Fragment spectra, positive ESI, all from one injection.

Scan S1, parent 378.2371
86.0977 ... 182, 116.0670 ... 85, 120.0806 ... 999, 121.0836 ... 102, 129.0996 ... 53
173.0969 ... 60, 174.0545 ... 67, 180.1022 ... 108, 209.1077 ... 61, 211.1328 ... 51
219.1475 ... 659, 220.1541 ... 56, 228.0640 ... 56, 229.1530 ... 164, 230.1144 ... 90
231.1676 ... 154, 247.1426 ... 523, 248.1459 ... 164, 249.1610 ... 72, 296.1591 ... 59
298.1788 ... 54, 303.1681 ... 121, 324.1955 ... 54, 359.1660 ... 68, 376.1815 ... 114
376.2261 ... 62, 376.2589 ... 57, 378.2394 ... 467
Tentatively Phe-Leu-Val, CC(C)CC(NC(=O)C(N)Cc1ccccc1)C(=O)NC(C(=O)O)C(C)C or a related isomer (C20H31N3O4, [M+H]+). Retention time: 3.3 min.
Assigned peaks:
  120.0806 C8H10N+
  173.0969 C12H13O+
  174.0545 C10H8NO2+
  180.1022 C10H14NO2+ (loss of C10H18N2O2)
  211.1328 C12H19O3+ (loss of C8H13N3O)
  219.1475 C13H19N2O+ (loss of C7H13NO3)
  220.1541 C10H22NO4+ (loss of C10H10N2)
  229.1530 C11H21N2O3+ (loss of C9H11NO)
  230.1144 C9H16N3O4+ (loss of C11H16)
  247.1426 C14H19N2O2+ (loss of C6H13NO2)
  249.1610 C14H21N2O2+ (loss of C6H11NO2)
  296.1591 C14H22N3O4+ (loss of C6H10)
  298.1788 C19H24NO2+ (loss of CH8N2O2)
  303.1681 C17H23N2O3+ (loss of C3H9NO)
  378.2394 C20H32N3O4+ (precursor)

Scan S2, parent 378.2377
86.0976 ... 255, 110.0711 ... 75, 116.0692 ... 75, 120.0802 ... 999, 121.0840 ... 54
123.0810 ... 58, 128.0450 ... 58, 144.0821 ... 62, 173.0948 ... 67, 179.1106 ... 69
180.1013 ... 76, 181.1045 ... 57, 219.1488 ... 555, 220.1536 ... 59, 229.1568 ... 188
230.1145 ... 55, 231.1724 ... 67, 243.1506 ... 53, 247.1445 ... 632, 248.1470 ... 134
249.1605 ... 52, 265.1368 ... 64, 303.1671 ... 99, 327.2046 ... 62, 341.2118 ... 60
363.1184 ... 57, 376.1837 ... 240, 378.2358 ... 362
Tentatively Phe-Leu-Val, CC(C)CC(NC(=O)C(N)Cc1ccccc1)C(=O)NC(C(=O)O)C(C)C or a related isomer (C20H31N3O4, [M+H]+). Retention time: 3.3 min.
Assigned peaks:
  110.0711 C5H8N3+
  116.0692 C5H10NO2+
  120.0802 C8H10N+
  123.0810 C8H11O+
  128.0450 C4H6N3O2+
  173.0948 C12H13O+
  180.1013 C10H14NO2+ (loss of C10H18N2O2)
  219.1488 C13H19N2O+ (loss of C7H13NO3)
  230.1145 C9H16N3O4+ (loss of C11H16)
  247.1445 C14H19N2O2+ (loss of C6H13NO2)
  249.1605 C14H21N2O2+ (loss of C6H11NO2)
  378.2358 C20H32N3O4+ (precursor)

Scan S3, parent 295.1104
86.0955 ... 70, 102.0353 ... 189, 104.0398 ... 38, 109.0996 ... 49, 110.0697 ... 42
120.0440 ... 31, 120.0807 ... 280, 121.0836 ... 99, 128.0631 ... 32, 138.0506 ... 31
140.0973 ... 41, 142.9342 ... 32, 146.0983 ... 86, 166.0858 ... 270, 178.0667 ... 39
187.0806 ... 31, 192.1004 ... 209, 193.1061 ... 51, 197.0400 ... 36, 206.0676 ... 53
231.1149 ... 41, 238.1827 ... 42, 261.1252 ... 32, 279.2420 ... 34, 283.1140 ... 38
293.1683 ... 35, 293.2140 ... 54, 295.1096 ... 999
Tentative composition C14H19N2O3S+. Retention time: 3.2 min.

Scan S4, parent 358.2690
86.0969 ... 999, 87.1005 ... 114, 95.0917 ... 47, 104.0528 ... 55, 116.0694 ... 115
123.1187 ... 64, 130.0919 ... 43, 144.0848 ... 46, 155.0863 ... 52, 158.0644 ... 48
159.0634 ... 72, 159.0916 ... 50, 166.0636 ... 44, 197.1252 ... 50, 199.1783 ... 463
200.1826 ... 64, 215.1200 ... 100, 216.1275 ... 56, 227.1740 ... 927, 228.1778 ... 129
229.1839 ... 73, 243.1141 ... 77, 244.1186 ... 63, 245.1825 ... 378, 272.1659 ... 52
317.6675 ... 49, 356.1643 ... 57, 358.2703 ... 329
C18H36N3O4+; most likely C18H35N3O4 as [M+H]+. No structure assigned. This scan alone may not settle the call. Retention time: 3.2 min.
Chance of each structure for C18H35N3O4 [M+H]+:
  Leu-leu-leu, CC(C)CC(N)C(=O)NC(CC(C)C)C(=O)NC(CC(C)C)C(=O)O: 6%
  Ile-Ile-Ile, CCC(C)C(N)C(=O)NC(C(=O)NC(C(=O)O)C(C)CC)C(C)CC: 4%
  not listed: 90%
Assigned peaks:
  86.0969 C5H12N+
  116.0694 C5H10NO2+
  155.0863 C12H11+
  159.0916 C10H11N2+ (loss of C8H25NO4)
  166.0636 C12H8N+ (loss of C6H28N2O4)
  227.1740 C12H23N2O2+ (loss of C6H13NO2)
  358.2703 C18H36N3O4+ (precursor)

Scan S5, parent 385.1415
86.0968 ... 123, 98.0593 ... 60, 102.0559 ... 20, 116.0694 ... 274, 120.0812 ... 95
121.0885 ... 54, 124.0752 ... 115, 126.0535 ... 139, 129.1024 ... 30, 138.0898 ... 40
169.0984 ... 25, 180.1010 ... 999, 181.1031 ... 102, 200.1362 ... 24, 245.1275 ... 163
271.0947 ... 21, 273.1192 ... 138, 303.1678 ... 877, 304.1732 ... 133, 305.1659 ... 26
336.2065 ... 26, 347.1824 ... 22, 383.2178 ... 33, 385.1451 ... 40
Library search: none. Tentative formulas, best first: C17H25N2O6S+ 0.16. Small ions: 120.0812 C8H10N+, 116.0694 C5H10NO2+, 86.0968 C5H12N+. Retention time: 3.2 min.

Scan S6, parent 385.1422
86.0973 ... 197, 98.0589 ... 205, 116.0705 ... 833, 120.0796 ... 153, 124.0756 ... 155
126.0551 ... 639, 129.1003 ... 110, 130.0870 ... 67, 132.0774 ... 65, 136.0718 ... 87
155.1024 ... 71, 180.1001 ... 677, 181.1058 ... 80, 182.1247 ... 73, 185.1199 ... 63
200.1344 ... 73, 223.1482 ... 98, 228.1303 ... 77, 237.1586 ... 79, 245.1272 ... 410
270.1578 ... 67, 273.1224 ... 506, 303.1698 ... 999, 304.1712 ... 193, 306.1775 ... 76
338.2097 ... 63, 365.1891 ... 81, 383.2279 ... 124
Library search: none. Tentative formulas, best first: C17H25N2O6S+ 0.12. Small ions: 130.0870 C6H12NO2+, 116.0705 C5H10NO2+, 86.0973 C5H12N+. Retention time: 3.3 min.

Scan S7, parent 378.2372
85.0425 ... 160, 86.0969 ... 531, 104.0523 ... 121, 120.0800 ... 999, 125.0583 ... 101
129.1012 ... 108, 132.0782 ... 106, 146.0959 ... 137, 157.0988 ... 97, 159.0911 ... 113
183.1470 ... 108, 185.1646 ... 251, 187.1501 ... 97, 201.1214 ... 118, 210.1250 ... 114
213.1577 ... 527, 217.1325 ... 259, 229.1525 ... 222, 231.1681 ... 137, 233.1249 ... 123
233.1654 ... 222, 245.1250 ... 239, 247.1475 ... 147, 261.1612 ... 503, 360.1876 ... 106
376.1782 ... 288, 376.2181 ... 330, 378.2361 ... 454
Tentative composition C20H32N3O4+. Retention time: 3.2 min.
Chance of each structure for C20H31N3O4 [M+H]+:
  Phe-Ile-Val, CCC(C)C(NC(=O)C(N)Cc1ccccc1)C(=O)NC(C(=O)O)C(C)C: 5%
  Leu-Phe-Val, CC(C)CC(N)C(=O)NC(Cc1ccccc1)C(=O)NC(C(=O)O)C(C)C: 5%
  Phe-Leu-Val, CC(C)CC(NC(=O)C(N)Cc1ccccc1)C(=O)NC(C(=O)O)C(C)C: 5%
  not listed: 85%
Assigned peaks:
  86.0969 C5H12N+
  120.0800 C8H10N+
  129.1012 C6H13N2O+
  146.0959 C10H12N+
  159.0911 C10H11N2+
  185.1646 C10H21N2O+ (loss of C10H11NO3)
  201.1214 C9H17N2O3+ (loss of C11H15NO)
  210.1250 C12H18O3+•
  213.1577 C11H21N2O2+ (loss of C9H11NO2)
  217.1325 C13H17N2O+ (loss of C7H15NO3)
  229.1525 C11H21N2O3+ (loss of C9H11NO)
  231.1681 C11H23N2O3+ (loss of C9H9NO)
  233.1654 C14H21N2O+ (loss of C6H11NO3)
  247.1475 C19H19+ (loss of CH13N3O4)
  378.2361 C20H32N3O4+ (precursor)

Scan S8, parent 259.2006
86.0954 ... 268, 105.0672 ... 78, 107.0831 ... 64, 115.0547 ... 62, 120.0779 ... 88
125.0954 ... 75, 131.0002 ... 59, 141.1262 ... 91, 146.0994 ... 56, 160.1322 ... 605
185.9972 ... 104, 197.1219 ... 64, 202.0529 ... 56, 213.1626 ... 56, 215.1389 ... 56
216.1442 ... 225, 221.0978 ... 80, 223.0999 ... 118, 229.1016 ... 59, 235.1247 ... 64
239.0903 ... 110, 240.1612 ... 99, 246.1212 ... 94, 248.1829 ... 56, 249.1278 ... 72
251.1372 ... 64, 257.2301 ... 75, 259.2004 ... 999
Tentative composition C13H27N2O3+. This scan alone may not settle the call. Retention time: 3.2 min.

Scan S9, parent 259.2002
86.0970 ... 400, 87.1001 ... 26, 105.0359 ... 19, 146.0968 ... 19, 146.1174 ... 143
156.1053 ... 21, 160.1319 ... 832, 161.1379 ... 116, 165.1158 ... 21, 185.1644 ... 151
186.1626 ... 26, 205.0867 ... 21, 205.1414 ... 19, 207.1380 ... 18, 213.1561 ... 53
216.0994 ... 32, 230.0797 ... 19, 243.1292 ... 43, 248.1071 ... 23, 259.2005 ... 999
C13H27N2O3+; most likely C13H26N2O3 as [M+H]+. No structure assigned. This scan alone may not settle the call. Retention time: 3.2 min.
Assigned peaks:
  86.0970 C5H12N+ (loss of C8H15NO3)
  146.1174 C7H16NO2+ (loss of C6H11NO)
  160.1319 C8H18NO2+ (loss of C5H9NO)
  185.1644 C10H21N2O+ (loss of C3H6O2)
  259.2005 C13H27N2O3+ (precursor)

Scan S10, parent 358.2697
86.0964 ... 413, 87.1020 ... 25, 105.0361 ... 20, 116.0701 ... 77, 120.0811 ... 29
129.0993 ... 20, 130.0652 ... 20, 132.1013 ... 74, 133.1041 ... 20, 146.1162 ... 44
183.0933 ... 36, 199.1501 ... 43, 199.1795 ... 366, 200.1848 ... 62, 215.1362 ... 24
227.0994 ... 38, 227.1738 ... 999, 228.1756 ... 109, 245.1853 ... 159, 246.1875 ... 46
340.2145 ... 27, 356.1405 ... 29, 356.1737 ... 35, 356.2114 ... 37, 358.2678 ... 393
C18H36N3O4+; most likely C18H35N3O4 as [M+H]+. No structure assigned. Retention time: 3.3 min.
Chance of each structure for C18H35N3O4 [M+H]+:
  Leu-leu-leu, CC(C)CC(N)C(=O)NC(CC(C)C)C(=O)NC(CC(C)C)C(=O)O: 14%
  Ile-Ile-Ile, CCC(C)C(N)C(=O)NC(C(=O)NC(C(=O)O)C(C)CC)C(C)CC: 4%
  Ile-Leu-Leu, CCC(C)C(N)C(=O)NC(CC(C)C)C(=O)NC(CC(C)C)C(=O)O: 3%
  Leu-Ile-Leu, CCC(C)C(NC(=O)C(N)CC(C)C)C(=O)NC(CC(C)C)C(=O)O: 3%
  not listed: 76%
Assigned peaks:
  86.0964 C5H12N+
  116.0701 C5H10NO2+
  132.1013 C6H14NO2+
  146.1162 C7H16NO2+
  199.1795 C11H23N2O+ (loss of C7H13NO3)
  227.1738 C12H23N2O2+ (loss of C6H13NO2)
  245.1853 C12H25N2O3+ (loss of C6H11NO)
  358.2678 C18H36N3O4+ (precursor)

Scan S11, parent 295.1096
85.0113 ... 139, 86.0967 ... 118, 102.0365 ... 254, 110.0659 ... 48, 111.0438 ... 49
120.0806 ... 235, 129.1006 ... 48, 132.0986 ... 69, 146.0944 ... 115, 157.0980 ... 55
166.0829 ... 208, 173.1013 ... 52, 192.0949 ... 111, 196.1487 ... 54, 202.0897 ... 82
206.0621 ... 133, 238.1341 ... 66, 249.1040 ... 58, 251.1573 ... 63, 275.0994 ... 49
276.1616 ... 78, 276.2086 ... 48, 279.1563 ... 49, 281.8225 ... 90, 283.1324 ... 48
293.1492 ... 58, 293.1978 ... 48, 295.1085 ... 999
C14H19N2O3S+; most likely C14H18N2O3S as [M+H]+. No structure assigned. Class: Carboxylic acids and derivatives. This scan alone may not settle the call. Retention time: 3.3 min.
Chance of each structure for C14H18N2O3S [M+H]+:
  CC1NC(C(=O)NC(Cc2ccccc2)C(=O)O)CS1: 16%
  not listed: 84%
Assigned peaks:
  85.0113 C4H5S+
  86.0967 C5H12N+
  102.0365 C4H8NS+ (loss of C10H11NO3)
  111.0438 C6H7O2+ (loss of C8H12N2OS)
  120.0806 C8H10N+ (loss of C6H9NO3S)
  157.0980 C7H13N2O2+ (loss of C7H6OS)
  192.0949 C12H16S+•
  202.0897 C9H16NO2S+ (loss of C5H3NO)
  206.0621 C11H12NOS+ (loss of C3H7NO2)
  249.1040 C13H17N2OS+ (loss of CH2O2)
  295.1085 C14H19N2O3S+ (precursor)

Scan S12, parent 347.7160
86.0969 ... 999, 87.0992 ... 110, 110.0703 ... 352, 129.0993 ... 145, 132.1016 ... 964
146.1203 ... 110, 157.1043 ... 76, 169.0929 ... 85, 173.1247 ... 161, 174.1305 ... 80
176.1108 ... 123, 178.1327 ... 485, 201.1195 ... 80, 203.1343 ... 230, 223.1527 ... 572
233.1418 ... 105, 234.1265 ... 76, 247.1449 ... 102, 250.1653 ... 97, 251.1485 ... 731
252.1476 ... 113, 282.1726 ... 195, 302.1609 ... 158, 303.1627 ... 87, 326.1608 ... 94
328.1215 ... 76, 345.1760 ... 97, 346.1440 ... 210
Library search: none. No formula scored well. Small ions: 86.0969 C5H12N+. Retention time: 3.2 min.

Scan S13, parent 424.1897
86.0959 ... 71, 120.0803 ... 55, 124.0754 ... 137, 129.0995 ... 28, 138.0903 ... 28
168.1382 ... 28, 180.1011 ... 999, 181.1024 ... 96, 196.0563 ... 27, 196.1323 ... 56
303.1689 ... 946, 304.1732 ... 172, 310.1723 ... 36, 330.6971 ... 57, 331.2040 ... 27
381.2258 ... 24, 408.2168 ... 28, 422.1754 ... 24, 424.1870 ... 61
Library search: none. No formula scored well. Small ions: 120.0803 C8H10N+, 86.0959 C5H12N+. Retention time: 3.3 min.

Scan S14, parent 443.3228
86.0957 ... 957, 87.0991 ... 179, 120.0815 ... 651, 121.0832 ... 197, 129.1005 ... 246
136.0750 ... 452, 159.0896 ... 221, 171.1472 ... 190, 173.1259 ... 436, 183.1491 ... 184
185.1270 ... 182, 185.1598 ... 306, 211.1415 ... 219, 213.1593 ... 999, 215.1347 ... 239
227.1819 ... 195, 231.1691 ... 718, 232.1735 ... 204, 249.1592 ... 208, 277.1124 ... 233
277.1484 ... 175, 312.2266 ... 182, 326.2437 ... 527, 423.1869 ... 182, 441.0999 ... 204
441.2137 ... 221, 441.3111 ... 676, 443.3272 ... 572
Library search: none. No formula scored well. Small ions: 120.0815 C8H10N+, 86.0957 C5H12N+. Retention time: 3.2 min.

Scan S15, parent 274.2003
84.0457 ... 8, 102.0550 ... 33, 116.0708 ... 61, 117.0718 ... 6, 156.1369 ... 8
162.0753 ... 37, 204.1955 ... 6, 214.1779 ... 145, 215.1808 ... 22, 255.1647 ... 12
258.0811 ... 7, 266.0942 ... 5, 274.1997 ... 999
Tentative composition C14H28NO4+. This scan alone may not settle the call. Retention time: 3.2 min.

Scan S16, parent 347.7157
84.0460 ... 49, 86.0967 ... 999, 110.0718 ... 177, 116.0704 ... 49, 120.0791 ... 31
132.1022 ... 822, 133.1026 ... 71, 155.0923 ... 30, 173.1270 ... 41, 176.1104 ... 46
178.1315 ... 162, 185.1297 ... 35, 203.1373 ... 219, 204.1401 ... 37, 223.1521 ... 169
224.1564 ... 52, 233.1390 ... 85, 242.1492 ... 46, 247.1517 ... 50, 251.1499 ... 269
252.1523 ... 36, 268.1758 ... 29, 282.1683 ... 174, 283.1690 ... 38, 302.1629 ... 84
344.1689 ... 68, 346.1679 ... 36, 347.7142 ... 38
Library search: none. No formula scored well. Small ions: 132.1022 C6H14NO2+, 86.0967 C5H12N+. Retention time: 3.2 min.

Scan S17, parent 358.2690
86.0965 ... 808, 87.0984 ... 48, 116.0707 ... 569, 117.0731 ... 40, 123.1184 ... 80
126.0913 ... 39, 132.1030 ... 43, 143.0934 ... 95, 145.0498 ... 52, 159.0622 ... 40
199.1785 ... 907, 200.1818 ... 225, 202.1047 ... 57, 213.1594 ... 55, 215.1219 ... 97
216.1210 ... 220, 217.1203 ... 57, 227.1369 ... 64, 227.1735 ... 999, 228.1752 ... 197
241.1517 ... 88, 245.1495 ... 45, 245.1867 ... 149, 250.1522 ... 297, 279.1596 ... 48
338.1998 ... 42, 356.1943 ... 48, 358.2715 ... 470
C18H36N3O4+; most likely C18H35N3O4 as [M+H]+. No structure assigned. Retention time: 3.2 min.
Chance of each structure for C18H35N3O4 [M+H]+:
  Leu-leu-leu, CC(C)CC(N)C(=O)NC(CC(C)C)C(=O)NC(CC(C)C)C(=O)O: 14%
  Ile-Ile-Ile, CCC(C)C(N)C(=O)NC(C(=O)NC(C(=O)O)C(C)CC)C(C)CC: 4%
  Ile-Leu-Leu, CCC(C)C(N)C(=O)NC(CC(C)C)C(=O)NC(CC(C)C)C(=O)O: 3%
  Leu-Ile-Leu, CCC(C)C(NC(=O)C(N)CC(C)C)C(=O)NC(CC(C)C)C(=O)O: 3%
  not listed: 76%
Assigned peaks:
  86.0965 C5H12N+
  116.0707 C5H10NO2+
  145.0498 C6H9O4+
  199.1785 C11H23N2O+ (loss of C7H13NO3)
  213.1594 C11H21N2O2+ (loss of C7H15NO2)
  216.1210 C10H18NO4+ (loss of C8H18N2)
  227.1369 C11H19N2O3+ (loss of C7H17NO)
  227.1735 C12H23N2O2+ (loss of C6H13NO2)
  245.1495 C11H21N2O4+ (loss of C7H15N)
  245.1867 C12H25N2O3+ (loss of C6H11NO)
  358.2715 C18H36N3O4+ (precursor)

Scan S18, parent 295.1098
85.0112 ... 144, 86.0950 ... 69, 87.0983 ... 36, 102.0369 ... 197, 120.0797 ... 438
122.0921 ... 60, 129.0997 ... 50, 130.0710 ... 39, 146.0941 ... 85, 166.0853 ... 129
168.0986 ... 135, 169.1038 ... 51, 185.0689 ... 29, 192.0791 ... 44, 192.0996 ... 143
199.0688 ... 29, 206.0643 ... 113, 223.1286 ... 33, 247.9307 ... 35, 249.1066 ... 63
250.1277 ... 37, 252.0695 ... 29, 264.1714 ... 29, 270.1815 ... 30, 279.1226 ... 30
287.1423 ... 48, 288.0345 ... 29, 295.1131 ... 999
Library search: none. Tentative formulas, best first: C14H19N2O3S+ 0.65. If right, neutral C14H18N2O3S, [M+H]+. If C14H19N2O3S+: fragments: 252.0695 C12H14NO3S+, 249.1066 C13H17N2OS+, 206.0643 C11H12NOS+, 192.0791 C14H10N+, 166.0853 C9H12NO2+, 120.0797 C8H10N+, 102.0369 C4H8NS+, 86.0950 C5H12N+, 85.0112 C4H5S+. Retention time: 3.2 min.

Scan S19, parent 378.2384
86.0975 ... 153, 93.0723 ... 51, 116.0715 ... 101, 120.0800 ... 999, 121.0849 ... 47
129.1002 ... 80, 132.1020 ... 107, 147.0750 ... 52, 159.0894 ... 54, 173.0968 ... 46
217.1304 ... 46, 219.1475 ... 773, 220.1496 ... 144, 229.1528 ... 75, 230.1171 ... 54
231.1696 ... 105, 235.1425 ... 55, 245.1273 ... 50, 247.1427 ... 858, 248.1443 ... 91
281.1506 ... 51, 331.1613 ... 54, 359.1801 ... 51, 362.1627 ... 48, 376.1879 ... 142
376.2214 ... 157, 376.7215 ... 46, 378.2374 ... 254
Tentatively Phe-Leu-Val, CC(C)CC(NC(=O)C(N)Cc1ccccc1)C(=O)NC(C(=O)O)C(C)C or a related isomer (C20H31N3O4, [M+H]+). Retention time: 3.2 min.
Assigned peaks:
  116.0715 C5H10NO2+
  120.0800 C8H10N+
  132.1020 C6H14NO2+
  147.0750 C5H11N2O3+
  173.0968 C12H13O+
  219.1475 C13H19N2O+ (loss of C7H13NO3)
  229.1528 C11H21N2O3+ (loss of C9H11NO)
  230.1171 C14H16NO2+ (loss of C6H16N2O2)
  231.1696 C11H23N2O3+ (loss of C9H9NO)
  235.1425 C13H19N2O2+ (loss of C7H13NO2)
  245.1273 C14H17N2O2+ (loss of C6H15NO2)
  247.1427 C14H19N2O2+ (loss of C6H13NO2)
  281.1506 C14H21N2O4+ (loss of C6H11N)
  378.2374 C20H32N3O4+ (precursor)

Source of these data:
Source: Mus musculus
Acquired on: maXis
This injection: material: feces; antibiotics: none; health: NASH, obesity, HCC; method: reverse phase C18, ESI positive, maXis Impact HD; genotype: wild type; treatment: high-fat diet; strain: C57Bl/6; extract: ethanol-water (9:1); time: 11 months
Data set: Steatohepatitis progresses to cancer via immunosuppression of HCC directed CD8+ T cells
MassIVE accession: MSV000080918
